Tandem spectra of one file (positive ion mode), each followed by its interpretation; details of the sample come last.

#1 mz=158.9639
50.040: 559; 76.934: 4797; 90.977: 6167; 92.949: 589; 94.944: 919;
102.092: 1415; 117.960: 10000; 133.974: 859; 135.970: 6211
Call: Likely inorganic or metal-containing ion. RT 8.5 min.

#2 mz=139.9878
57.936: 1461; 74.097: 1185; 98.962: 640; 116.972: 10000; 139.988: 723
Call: Likely inorganic or metal-containing ion. A better scan would help confirm this. RT 8.6 min.

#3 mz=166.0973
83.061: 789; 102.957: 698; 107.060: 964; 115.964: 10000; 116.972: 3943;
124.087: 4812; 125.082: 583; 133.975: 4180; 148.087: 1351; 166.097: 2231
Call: Ion formula C8H12N3O+; adduct and structure open. A better scan would help confirm this. Much of the strong signal is not assigned to this ion. RT 8.6 min.

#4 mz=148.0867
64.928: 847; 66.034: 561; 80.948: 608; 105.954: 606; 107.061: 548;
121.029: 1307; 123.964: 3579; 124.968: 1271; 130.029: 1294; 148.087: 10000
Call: Tentative composition C8H10N3+. Possibly formed in the source. RT 8.7 min.

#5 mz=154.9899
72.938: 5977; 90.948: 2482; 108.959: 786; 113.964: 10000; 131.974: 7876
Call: Likely inorganic or metal-containing ion. RT 8.7 min.

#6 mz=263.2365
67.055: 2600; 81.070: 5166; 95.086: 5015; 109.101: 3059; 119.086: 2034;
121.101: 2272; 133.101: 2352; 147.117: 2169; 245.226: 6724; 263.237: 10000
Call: Ion formula C18H31O+; adduct and structure open. Likely class: Fatty Acyls. RT 8.8 min.
Fragment ions: 67.055 C5H7+; 81.070 C6H9+; 95.086 C7H11+; 109.101 C8H13+; 119.086 C9H11+; 121.101 C9H13+; 133.101 C10H13+; 147.117 C11H15+; 245.226 C18H29+ loss of H2O; 263.237 C18H31O+ precursor

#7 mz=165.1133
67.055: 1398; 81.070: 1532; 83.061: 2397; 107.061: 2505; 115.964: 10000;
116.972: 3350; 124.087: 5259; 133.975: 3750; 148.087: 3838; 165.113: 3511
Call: Tentative composition C8H13N4+. RT 8.8 min.
Fragment ions: 67.055 C5H7+ loss of C3H6N4; 81.070 C6H9+ loss of C2H4N4; 83.061 C4H7N2+ loss of C4H6N2; 107.061 C6H7N2+ loss of C2H6N2; 124.087 C6H10N3+ loss of C2H3N; 148.087 C8H10N3+ loss of NH3; 165.113 C8H13N4+ precursor

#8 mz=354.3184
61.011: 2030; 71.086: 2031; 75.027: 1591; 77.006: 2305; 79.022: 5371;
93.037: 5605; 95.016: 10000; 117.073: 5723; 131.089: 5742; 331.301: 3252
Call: By mass alone: 71.086 C5H11+. RT 8.9 min.

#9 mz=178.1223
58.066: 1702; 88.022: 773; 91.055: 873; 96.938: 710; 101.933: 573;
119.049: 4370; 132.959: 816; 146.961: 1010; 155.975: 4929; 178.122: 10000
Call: Ion formula C11H16NO+; adduct and structure open. RT 8.9 min.

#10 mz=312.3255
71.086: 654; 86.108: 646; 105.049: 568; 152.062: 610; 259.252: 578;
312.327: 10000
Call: Ion formula C20H42NO+; adduct and structure open. RT 9.0 min.

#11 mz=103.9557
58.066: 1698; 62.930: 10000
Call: Likely inorganic or metal-containing ion. A better scan would help confirm this. RT 9.0 min.

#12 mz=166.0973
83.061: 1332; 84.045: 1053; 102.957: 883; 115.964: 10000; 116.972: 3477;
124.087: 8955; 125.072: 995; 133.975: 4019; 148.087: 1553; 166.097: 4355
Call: Ion formula C8H12N3O+; adduct and structure open. A better scan would help confirm this. RT 9.2 min.

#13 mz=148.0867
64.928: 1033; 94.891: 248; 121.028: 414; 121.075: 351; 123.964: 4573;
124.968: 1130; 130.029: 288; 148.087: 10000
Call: Tentative composition C8H10N3+. A better scan would help confirm this. RT 9.2 min.

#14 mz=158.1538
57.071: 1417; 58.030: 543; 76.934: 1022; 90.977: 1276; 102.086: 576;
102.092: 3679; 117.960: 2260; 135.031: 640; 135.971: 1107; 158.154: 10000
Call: C9H20NO+; most likely C9H19NO as [M+H]+. No structure assigned. RT 9.2 min.

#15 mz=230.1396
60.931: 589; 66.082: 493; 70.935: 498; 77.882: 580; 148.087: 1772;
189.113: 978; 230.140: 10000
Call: Ion formula C12H16N5+; adduct and structure open. A better scan would help confirm this. RT 9.2 min.
Fragment ions: 148.087 C8H10N3+ loss of C4H6N2; 189.113 C10H13N4+ loss of C2H3N; 230.140 C12H16N5+ precursor

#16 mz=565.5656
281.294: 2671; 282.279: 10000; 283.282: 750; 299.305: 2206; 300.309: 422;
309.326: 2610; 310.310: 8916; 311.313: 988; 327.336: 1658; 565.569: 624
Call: [M+H]+ of C36H72N2O2; probably N-[2-(hexadecanoylamino)ethyl]octadecanamide, CCCCCCCCCCCCCCCCCC(=O)NCCNC(=O)CCCCCCCCCCCCCCC or a near isomer. RT 9.7 min.
Fragment ions: 282.279 C18H36NO+; 299.305 C18H39N2O+; 309.326 C20H41N2+; 310.310 C20H40NO+; 565.569 C36H73N2O2+ precursor
Ranked candidates for C36H72N2O2 [M+H]+: N-[2-(hexadecanoylamino)ethyl]octadecanamide, CCCCCCCCCCCCCCCCCC(=O)NCCNC(=O)CCCCCCCCCCCCCCC, p=0.73; other, p=0.27

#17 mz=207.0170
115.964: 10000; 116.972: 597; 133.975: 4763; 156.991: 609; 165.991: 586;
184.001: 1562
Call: Likely inorganic or metal-containing ion. A better scan would help confirm this. RT 9.7 min.

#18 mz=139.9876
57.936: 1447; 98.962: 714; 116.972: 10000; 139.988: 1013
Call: Likely inorganic or metal-containing ion. RT 10.1 min.

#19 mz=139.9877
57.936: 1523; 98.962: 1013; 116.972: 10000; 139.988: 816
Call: Likely inorganic or metal-containing ion. RT 11.1 min.

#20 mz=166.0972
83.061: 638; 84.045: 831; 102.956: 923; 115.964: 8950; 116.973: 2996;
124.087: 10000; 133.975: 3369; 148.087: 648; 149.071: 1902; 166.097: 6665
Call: Ion formula C8H12N3O+; adduct and structure open. A better scan would help confirm this. RT 11.7 min.

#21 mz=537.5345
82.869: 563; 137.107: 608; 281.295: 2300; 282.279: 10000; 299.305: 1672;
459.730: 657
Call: [M+H]+ of C34H68N2O2; probably N-[2-(hexadecanoylamino)ethyl]hexadecanamide, CCCCCCCCCCCCCCCC(=O)NCCNC(=O)CCCCCCCCCCCCCCC or a near isomer. RT 11.7 min.
Fragment ions: 137.107 C8H13N2+; 281.295 C18H37N2+; 282.279 C18H36NO+
Ranked candidates for C34H68N2O2 [M+H]+: N-[2-(hexadecanoylamino)ethyl]hexadecanamide, CCCCCCCCCCCCCCCC(=O)NCCNC(=O)CCCCCCCCCCCCCCC, p=0.72; 2-hexyl-N-[2-(2-hexyldecanoylamino)ethyl]decanamide, CCCCCCCCC(CCCCCC)C(=O)NCCNC(=O)C(CCCCCC)CCCCCCCC, p=0.04; other, p=0.24

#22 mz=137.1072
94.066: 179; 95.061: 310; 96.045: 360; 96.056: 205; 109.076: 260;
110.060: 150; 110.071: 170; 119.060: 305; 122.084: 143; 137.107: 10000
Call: Ion formula C8H13N2+; adduct and structure open. RT 11.7 min.

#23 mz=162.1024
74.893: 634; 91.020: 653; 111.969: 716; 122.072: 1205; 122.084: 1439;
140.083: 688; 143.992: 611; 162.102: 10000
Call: Ion formula C9H12N3+; adduct and structure open. A better scan would help confirm this. RT 11.7 min.

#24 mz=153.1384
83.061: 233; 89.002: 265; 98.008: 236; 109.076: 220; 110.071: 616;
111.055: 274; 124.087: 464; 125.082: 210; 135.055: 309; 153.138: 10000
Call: Ion formula C9H17N2+; adduct and structure open. A better scan would help confirm this. RT 11.8 min.

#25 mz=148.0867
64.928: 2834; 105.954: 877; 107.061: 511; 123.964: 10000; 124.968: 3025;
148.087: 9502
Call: Tentative composition C8H10N3+. Much of the strong signal is not assigned to this ion. RT 11.8 min.

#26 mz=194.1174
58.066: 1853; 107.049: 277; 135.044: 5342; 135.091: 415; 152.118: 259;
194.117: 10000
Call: [M]+ of C11H16NO2; best candidate, uncertain: (4-carboxyphenyl)methyl-trimethylazanium, C[N+](C)(C)Cc1ccc(C(=O)O)cc1. RT 11.8 min.
Fragment ions: 58.066 C3H8N+; 107.049 C7H7O+ loss of C4H9NO; 135.044 C8H7O2+ loss of C3H9N; 194.117 C11H16NO2+ precursor
Ranked candidates for C11H16NO2 [M]+: (4-carboxyphenyl)methyl-trimethylazanium, C[N+](C)(C)Cc1ccc(C(=O)O)cc1, p=0.55; (3-carboxyphenyl)methyl-trimethylazanium, C[N+](C)(C)Cc1cccc(C(=O)O)c1, p=0.06; other, p=0.39

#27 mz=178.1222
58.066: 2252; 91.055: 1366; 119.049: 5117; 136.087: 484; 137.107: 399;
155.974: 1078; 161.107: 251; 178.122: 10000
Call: C11H16NO+; most likely C11H16NO as [M]+. No structure assigned. RT 11.8 min.
Fragment ions: 58.066 C3H8N+; 91.055 C7H7+ loss of C4H9NO; 119.049 C8H7O+ loss of C3H9N; 178.122 C11H16NO+ precursor
Ranked candidates for C11H16NO [M]+: trimethyl(phenacyl)azanium, C[N+](C)(C)CC(=O)c1ccccc1, p=0.15; (2-formylphenyl)methyl-trimethylazanium, C[N+](C)(C)Cc1ccccc1C=O, p=0.13; (4-formylphenyl)methyl-trimethylazanium, C[N+](C)(C)Cc1ccc(C=O)cc1, p=0.04; other, p=0.68

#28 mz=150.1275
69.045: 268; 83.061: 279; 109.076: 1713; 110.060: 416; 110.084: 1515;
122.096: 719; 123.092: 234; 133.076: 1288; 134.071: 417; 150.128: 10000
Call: Ion formula C10H16N+; adduct and structure open. RT 11.8 min.

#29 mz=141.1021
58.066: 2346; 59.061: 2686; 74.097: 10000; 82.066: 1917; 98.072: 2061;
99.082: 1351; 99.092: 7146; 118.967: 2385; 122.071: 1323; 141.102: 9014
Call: C7H13N2O+; most likely C7H12N2O as [M+H]+. No structure assigned. RT 11.8 min.
Fragment ions: 58.066 C3H8N+ loss of C4H5NO; 59.061 C2H7N2+ loss of C5H6O; 74.097 C4H12N+ loss of C3HNO; 82.066 C5H8N+ loss of C2H5NO; 99.082 C6H11O+ loss of CH2N2; 99.092 C5H11N2+ loss of C2H2O; 141.102 C7H13N2O+ precursor

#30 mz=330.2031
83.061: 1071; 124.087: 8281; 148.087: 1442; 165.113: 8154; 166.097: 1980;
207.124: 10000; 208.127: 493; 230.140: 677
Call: By mass alone: 166.097 C8H12N3O+, 165.113 C8H13N4+, 124.087 C6H10N3+, 83.061 C4H7N2+. Formula candidates: C16H24N7O+ 0.12. RT 11.8 min.

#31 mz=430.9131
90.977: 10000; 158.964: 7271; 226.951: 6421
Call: Likely salt cluster ion: C6H6O12Na7+. RT 11.8 min.

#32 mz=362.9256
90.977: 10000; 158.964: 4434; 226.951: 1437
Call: Likely salt cluster ion: C5H5O10Na6+. RT 11.8 min.

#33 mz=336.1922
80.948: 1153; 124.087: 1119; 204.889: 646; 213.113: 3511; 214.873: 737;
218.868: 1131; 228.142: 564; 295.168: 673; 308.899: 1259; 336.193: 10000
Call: Tentative composition C18H22N7+. A better scan would help confirm this. RT 11.8 min.

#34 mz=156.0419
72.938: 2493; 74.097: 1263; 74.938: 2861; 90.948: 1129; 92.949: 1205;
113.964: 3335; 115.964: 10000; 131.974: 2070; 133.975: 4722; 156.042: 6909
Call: Likely inorganic or metal-containing ion. RT 11.9 min.

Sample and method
Organism or sample type: Rattus norvegicus
MS platform: Q Exactive
Time: time point 1
Latitude and longitude as deposited: 42.06 N, 87.67 W
Treatment: prebiotic diet (GOS and polydextrose)
Material: feces
Strain: Sprague Dawley
Extract: methanol-water methanol-water (1:1)
Method: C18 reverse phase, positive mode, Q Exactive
Project: ONR Primary - Stool and Plasma
